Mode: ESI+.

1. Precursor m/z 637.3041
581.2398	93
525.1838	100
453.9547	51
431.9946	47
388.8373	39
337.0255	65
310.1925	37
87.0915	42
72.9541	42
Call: Best ion formula, uncertain: C23H46N6NaO13+. A better scan would help confirm this. It comes off at 126 s.

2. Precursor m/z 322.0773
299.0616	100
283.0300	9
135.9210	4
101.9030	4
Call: Reads as siloxane background ion. A better scan would help confirm this. It comes off at 126 s.

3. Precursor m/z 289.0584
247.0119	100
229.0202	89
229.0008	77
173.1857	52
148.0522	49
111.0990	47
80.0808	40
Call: Losses from the precursor: C3H6 to 247.0119. Best ion formula, uncertain: C11H14ClN2O5+. A better scan would help confirm this. Some main peaks are unassigned, so the spectrum may be mixed. It comes off at 130 s.

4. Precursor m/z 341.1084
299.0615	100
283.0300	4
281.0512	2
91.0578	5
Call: Reads as siloxane background ion. It comes off at 129 s.

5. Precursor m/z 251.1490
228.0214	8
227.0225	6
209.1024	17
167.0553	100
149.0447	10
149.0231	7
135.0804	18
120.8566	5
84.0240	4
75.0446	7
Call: Losses from the precursor: C3H6 to 209.1024. It comes off at 129 s.

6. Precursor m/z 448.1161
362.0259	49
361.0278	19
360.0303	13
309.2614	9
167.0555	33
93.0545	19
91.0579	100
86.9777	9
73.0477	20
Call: Reads as metal adduct ion. It comes off at 127 s.

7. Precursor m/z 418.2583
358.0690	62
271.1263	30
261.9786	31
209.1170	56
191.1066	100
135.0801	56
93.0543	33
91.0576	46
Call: Main product ions: 209.1170 C12H17O3+, 191.1066 C12H15O2+, 135.0801 C9H11O+, 93.0543 C3H9O3+. Likely formula C24H32O5 ([M+NH4]+, ion C24H36NO5+). It comes off at 127 s.
Structure candidates for C24H32O5 [M+NH4]+, most likely first: CC(C)OCC(O)COc1ccc(C(C)(C)c2ccc(OCC3CO3)cc2)cc1 (in silico) (9%); CCCOCC(O)COc1ccc(C(C)(C)c2ccc(OCC3CO3)cc2)cc1 (5%); something else (86%)

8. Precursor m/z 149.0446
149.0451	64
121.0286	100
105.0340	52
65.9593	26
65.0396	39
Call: Best ion formula, uncertain: C5H9O5+. A better scan would help confirm this. It comes off at 126 s.

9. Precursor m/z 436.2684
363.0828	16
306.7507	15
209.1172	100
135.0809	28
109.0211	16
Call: [M+NH4]+ of C24H34O6, probably CC(C)OCC(O)COc1ccc(C(C)(C)c2ccc(OCC(O)CO)cc2)cc1. Class: Benzene and substituted derivatives. A better scan would help confirm this. It comes off at 126 s.
Structure candidates for C24H34O6 [M+NH4]+, most likely first: CC(C)OCC(O)COc1ccc(C(C)(C)c2ccc(OCC(O)CO)cc2)cc1 (73%); something else (27%)

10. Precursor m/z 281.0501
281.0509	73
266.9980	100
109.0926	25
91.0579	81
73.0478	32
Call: Reads as siloxane background ion. It comes off at 128 s.

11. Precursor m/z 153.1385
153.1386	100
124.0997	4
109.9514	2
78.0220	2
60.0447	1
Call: Best ion formula, uncertain: C9H17N2+. It comes off at 127 s.

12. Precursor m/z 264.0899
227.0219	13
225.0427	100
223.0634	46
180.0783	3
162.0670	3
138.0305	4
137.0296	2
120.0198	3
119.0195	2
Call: Reads as siloxane background ion. It comes off at 128 s.

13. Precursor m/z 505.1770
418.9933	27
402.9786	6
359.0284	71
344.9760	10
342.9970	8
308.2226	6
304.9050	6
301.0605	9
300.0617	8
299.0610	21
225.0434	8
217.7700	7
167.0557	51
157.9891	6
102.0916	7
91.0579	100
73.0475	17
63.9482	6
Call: Reads as siloxane background ion. It comes off at 127 s.

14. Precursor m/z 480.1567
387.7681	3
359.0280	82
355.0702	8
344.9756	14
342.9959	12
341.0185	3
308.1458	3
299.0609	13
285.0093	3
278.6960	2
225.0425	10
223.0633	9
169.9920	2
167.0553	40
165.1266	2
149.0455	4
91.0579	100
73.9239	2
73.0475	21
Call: Reads as siloxane background ion. It comes off at 128 s.

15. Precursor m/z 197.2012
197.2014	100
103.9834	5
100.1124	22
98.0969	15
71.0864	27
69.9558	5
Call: Peaks explained: 100.1124 C6H14N+, 71.0864 C5H11+. Best ion formula, uncertain: C12H25N2+. It comes off at 130 s.

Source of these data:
Source: Homo sapiens
MS platform: Thermo Scientific Q Exactive Orbitrap
Sample: method: lipidomics positive mode; clinical group: secondary progressive multiple sclerosis; treatment: intracerebroventricular transplantation of allogeneic neural stem cells; time: run-in start (before transplantation); material: cerebrospinal fluid; time group: START
Data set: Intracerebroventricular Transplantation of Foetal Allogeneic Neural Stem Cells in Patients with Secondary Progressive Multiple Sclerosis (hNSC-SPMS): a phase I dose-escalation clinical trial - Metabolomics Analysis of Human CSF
